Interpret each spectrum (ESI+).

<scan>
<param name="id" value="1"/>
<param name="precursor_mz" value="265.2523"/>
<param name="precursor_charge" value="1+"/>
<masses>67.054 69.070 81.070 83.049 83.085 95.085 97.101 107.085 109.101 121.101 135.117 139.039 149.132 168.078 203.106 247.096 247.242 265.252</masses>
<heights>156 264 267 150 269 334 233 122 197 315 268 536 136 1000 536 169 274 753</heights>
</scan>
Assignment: Precursor loses H2O to 247.242. Fragments: 247.242 C18H31+, 135.117 C10H15+, 95.085 C7H11+, 83.085 C6H11+, 81.070 C6H9+, 69.070 C5H9+. Composition C18H33O+; not identified further. Elutes at 6.4 min.

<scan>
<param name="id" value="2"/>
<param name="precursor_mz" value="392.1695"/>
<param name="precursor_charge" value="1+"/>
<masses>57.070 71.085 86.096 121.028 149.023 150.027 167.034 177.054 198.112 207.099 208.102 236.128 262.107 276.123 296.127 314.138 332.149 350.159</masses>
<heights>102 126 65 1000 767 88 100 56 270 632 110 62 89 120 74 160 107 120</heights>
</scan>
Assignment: Precursor loses C2H2O to 350.159, C2H4O2 to 332.149. C20H26NO7+; most likely C20H25NO7 as [M+H]+. No structure assigned. Elutes at 4.8 min.

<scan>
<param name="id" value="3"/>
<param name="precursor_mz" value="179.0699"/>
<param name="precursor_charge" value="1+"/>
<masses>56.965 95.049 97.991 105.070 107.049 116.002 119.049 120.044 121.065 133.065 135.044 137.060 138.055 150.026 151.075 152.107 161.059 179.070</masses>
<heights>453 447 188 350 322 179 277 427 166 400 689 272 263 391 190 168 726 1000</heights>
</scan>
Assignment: Precursor loses H2O to 161.059, CH2O2 to 133.065, C2H4O2 to 119.049, C2H2O3 to 105.070. C10H11O3+; most likely C10H10O3 as [M+H]+. No structure assigned. Elutes at 5.2 min.

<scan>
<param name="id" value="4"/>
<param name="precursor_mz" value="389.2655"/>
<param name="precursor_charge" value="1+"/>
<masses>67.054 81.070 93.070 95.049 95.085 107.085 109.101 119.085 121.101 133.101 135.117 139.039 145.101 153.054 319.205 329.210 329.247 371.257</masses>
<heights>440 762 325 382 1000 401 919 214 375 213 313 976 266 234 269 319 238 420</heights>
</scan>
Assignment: C22H38NaO4+; most likely C22H38O4 as [M+Na]+. No structure assigned. This scan alone may not settle the call. Elutes at 6.5 min.

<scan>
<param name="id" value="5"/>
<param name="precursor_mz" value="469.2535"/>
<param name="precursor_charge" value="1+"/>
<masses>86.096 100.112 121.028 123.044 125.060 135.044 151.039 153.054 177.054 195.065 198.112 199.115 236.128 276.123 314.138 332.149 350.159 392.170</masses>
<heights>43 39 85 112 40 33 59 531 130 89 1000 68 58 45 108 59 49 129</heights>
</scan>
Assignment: By mass alone: 153.054 C8H9O3+, 123.044 C7H7O2+. Tentative formulas, best first: C23H37N2O8+, score 0.45. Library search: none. Elutes at 4.1 min.

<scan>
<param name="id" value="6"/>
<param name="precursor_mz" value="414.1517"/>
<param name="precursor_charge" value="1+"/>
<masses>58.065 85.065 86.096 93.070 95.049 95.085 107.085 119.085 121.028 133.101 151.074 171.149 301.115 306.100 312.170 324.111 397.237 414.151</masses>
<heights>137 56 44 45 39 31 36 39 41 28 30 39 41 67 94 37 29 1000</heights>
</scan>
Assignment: By mass alone: 93.070 C7H9+, 85.065 C5H9O+, 58.065 C3H8N+. No confident formula. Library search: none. Elutes at 4.2 min.

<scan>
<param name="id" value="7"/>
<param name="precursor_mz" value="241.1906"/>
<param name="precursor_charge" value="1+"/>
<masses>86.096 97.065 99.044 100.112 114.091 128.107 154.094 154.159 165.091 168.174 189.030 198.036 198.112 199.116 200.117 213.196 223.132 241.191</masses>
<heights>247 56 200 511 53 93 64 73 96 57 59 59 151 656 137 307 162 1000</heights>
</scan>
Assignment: Precursor loses CO to 213.196. Fragment formulas: 213.196 C12H25N2O+, 100.112 C6H14N+. C13H25N2O2+; most likely C13H24N2O2 as [M+H]+. No structure assigned. Likely class: Carboxylic acids and derivatives. Elutes at 4.2 min.
Candidates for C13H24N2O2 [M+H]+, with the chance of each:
3,6-di(butan-2-yl)-1-methylpiperazine-2,5-dione, CCC(C)C1NC(=O)C(C(C)CC)N(C)C1=O 0.11
none of these 0.89

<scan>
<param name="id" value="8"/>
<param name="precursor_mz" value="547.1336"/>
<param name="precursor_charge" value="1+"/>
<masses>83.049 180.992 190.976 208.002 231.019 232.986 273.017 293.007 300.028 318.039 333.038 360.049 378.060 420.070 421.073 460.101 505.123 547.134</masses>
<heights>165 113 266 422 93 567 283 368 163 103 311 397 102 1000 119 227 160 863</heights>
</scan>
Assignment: Precursor loses C2H2O to 505.123. By mass alone: 83.049 C5H7O+. No confident formula. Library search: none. Elutes at 4.7 min.

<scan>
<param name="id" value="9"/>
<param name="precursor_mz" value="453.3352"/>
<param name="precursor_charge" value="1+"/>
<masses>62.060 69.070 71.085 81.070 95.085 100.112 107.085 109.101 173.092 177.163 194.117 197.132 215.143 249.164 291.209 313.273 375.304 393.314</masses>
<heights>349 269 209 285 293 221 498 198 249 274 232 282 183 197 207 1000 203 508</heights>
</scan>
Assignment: Precursor loses C2H4O2 to 393.314. By mass alone: 107.085 C8H11+, 95.085 C7H11+, 62.060 C2H8NO+. No confident formula. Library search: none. Elutes at 6.5 min.

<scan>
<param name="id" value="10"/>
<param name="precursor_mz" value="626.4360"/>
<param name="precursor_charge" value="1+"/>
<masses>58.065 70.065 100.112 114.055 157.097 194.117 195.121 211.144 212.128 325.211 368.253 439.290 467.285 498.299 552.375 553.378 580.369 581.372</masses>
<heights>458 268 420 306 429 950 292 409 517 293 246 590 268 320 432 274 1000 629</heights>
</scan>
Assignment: By mass alone: 157.097 C7H13N2O2+, 100.112 C6H14N+, 58.065 C3H8N+. No confident formula. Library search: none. Elutes at 5.1 min.

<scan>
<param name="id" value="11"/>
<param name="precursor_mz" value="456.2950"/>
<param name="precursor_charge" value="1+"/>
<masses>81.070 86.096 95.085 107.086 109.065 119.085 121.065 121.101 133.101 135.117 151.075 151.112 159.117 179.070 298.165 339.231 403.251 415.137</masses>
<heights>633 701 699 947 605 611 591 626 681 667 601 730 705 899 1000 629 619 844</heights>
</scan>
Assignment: Best ion formula, uncertain: C24H42NO7+. Elutes at 3.9 min.

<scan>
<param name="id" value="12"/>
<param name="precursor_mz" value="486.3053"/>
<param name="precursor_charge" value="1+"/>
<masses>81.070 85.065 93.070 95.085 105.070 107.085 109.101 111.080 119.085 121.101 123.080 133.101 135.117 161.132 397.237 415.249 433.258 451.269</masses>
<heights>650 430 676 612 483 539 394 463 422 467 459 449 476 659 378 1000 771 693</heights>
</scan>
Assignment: Precursor loses H2O + NH3 to 451.269. C25H44NO8+; most likely C25H40O8 as [M+NH4]+. No structure assigned. Elutes at 4.5 min.

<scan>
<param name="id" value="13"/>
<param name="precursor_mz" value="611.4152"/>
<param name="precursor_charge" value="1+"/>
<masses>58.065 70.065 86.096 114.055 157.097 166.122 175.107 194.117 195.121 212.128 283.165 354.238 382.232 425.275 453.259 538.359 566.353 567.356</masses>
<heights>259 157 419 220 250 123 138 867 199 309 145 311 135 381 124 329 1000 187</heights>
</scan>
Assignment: By mass alone: 157.097 C7H13N2O2+, 86.096 C5H12N+, 58.065 C3H8N+. Possible markers: 86.096 (leucine or isoleucine immonium). No confident formula. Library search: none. Elutes at 5.0 min.

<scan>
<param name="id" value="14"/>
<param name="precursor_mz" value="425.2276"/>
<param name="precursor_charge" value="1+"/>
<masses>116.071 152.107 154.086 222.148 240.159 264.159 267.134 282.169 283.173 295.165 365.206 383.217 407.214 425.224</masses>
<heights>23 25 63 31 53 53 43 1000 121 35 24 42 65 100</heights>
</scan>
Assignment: Best ion formula, uncertain: C21H33N2O7+. Elutes at 4.1 min.

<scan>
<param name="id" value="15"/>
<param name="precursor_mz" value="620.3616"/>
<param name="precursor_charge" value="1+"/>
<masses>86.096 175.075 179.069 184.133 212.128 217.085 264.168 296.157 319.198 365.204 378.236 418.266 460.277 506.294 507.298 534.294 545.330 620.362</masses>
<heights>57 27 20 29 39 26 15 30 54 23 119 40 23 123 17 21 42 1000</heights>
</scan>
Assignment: Precursor loses C2H5NO2 to 545.330. C29H51N5NaO8+; most likely C29H51N5O8 as [M+Na]+. No structure assigned. Likely class: Carboxylic acids and derivatives. Elutes at 4.3 min.

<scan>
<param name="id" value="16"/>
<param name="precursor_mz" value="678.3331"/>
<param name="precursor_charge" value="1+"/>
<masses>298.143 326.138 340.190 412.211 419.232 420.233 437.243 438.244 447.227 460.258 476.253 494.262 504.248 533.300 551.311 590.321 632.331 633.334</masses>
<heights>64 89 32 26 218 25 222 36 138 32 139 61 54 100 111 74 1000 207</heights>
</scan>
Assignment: Tentative formulas, best first: C35H49N3NaO9+, score 0.50. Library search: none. Elutes at 5.6 min.

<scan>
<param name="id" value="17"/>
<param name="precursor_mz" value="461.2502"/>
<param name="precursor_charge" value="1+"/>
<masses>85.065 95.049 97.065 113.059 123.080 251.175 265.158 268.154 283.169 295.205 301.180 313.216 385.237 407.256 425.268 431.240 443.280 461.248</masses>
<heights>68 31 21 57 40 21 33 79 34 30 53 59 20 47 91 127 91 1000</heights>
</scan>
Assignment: Precursor loses CH2O to 431.240. By mass alone: 123.080 C8H11O+, 113.059 C6H9O2+, 85.065 C5H9O+. No confident formula. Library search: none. Elutes at 3.9 min.

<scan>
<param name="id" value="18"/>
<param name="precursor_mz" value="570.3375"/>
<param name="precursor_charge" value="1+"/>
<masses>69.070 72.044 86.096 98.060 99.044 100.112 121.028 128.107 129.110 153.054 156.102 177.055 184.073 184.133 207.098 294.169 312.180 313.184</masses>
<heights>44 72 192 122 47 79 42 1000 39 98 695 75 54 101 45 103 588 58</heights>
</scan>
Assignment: By mass alone: 156.102 C8H14NO2+, 128.107 C7H14NO+, 86.096 C5H12N+. Tentative formulas, best first: C28H48N3O9+, score 0.86. The first would be C28H47N3O9 as [M+H]+. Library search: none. Elutes at 4.0 min.

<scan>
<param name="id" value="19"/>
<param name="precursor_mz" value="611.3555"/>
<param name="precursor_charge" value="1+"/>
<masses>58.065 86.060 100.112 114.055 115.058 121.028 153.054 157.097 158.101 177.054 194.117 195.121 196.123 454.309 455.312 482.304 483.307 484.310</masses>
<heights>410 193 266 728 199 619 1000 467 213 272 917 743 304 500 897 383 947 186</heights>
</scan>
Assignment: By mass alone: 157.097 C7H13N2O2+, 153.054 C8H9O3+, 114.055 C5H8NO2+. No confident formula. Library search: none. Elutes at 6.0 min.

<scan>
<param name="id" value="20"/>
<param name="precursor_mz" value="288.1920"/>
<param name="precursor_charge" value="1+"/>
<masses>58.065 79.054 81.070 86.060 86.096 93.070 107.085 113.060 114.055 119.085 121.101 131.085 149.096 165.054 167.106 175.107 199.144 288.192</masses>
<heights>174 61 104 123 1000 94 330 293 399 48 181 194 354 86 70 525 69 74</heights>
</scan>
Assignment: Best ion formula, uncertain: C13H26N3O4+. Likely class: Carboxylic acids and derivatives. Elutes at 4.4 min.

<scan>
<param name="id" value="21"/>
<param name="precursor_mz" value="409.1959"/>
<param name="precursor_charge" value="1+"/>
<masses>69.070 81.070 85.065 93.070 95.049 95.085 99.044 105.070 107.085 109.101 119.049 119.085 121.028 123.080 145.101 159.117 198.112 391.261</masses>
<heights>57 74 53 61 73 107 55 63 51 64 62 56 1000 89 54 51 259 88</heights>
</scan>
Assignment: Best ion formula, uncertain: C20H29N2O7+. This ion alone may not settle the call. Elutes at 4.8 min.

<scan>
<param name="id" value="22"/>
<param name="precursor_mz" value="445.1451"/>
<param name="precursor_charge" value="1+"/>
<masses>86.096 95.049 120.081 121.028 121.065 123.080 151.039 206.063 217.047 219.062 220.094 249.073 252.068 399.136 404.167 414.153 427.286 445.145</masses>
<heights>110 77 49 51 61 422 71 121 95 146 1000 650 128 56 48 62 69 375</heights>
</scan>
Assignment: By mass alone: 123.080 C8H11O+, 95.049 C6H7O+, 86.096 C5H12N+. No confident formula. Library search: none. Elutes at 4.1 min.

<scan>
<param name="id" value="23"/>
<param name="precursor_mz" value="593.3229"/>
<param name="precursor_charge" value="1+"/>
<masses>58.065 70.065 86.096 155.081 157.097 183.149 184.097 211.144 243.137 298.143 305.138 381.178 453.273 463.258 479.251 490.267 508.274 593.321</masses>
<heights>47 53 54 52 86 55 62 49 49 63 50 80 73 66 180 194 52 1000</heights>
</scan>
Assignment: By mass alone: 157.097 C7H13N2O2+, 86.096 C5H12N+, 70.065 C4H8N+. Possible markers: 86.096 (leucine or isoleucine immonium), 70.065 (proline immonium). No confident formula. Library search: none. Elutes at 4.9 min.

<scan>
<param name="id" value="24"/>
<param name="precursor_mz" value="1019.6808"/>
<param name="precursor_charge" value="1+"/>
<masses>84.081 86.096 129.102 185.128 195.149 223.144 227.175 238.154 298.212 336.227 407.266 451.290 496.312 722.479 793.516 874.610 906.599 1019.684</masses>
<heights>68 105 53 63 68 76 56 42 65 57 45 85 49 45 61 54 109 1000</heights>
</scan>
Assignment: By mass alone: 129.102 C6H13N2O+, 86.096 C5H12N+, 84.081 C5H10N+. Possible markers: 86.096 (leucine or isoleucine immonium), 84.081 (lysine or pipecolate immonium). No confident formula. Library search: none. Elutes at 5.3 min.

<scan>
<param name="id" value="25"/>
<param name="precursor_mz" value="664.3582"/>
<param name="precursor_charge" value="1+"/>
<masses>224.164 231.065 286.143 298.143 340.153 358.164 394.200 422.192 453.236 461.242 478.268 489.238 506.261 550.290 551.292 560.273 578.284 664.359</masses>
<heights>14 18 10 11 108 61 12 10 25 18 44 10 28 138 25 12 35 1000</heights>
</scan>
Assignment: Tentative formulas, best first: C37H50N3O8+, score 0.17. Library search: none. Elutes at 4.6 min.

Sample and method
Species: Alternaria
Mass spectrometer: Q Exactive
Preparation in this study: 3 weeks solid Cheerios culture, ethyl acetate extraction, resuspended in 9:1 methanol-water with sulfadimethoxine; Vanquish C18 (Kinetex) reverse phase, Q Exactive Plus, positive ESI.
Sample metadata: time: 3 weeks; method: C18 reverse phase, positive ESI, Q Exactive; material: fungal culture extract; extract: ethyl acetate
Data set: Chemical and Genetic Fungal Diversity
